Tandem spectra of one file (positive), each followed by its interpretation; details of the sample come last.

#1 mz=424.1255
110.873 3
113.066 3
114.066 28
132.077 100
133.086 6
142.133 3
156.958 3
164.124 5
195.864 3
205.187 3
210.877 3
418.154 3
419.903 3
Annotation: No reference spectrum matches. No confident formula. Low-mass fragments fit 133.086 C6H13O3+, 114.066 C4H8N3O+. It comes off at 2.4 min.

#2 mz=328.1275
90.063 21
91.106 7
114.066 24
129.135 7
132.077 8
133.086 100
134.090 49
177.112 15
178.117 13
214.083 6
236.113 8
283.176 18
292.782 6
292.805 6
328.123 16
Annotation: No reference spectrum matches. No confident formula. Low-mass fragments fit 133.086 C6H13O3+, 114.066 C4H8N3O+. Commonly read as 133.086 (polyethylene glycol unit), though other structures fit. It comes off at 2.4 min.

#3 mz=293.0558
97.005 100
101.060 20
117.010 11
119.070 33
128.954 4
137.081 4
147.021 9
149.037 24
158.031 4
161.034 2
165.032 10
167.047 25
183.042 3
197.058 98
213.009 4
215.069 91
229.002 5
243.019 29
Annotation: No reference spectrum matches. Ranked ion formulas (unconfirmed): C7H19O8P2+ (90% of fragment height). Low-mass fragments fit 119.070 C5H11O3+, 101.060 C5H9O2+. It comes off at 2.5 min.

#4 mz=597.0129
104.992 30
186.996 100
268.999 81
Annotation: Likely salt cluster ion: C14H21O14Na8+. (p = 0.94). It comes off at 2.5 min.

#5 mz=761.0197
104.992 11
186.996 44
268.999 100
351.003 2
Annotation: Likely salt cluster ion: C18H27O18Na10+. (p = 0.85). It comes off at 2.5 min.

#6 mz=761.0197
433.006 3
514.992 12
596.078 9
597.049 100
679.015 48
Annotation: Likely salt cluster ion: C18H27O18Na10+. This scan alone may not settle the call. (p = 0.84). It comes off at 2.5 min.

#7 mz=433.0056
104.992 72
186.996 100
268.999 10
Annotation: Likely salt cluster ion: C10H15O10Na6+. (p = 0.87). It comes off at 2.6 min.

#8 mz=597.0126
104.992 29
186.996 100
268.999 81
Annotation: Likely salt cluster ion: C14H21O14Na8+. (p = 0.94). It comes off at 2.7 min.

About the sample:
Acquired on: LTQ Velos ETD
Run type: pooled QC
Method: LC-MS/MS lipidomics, positive mode
Dataset: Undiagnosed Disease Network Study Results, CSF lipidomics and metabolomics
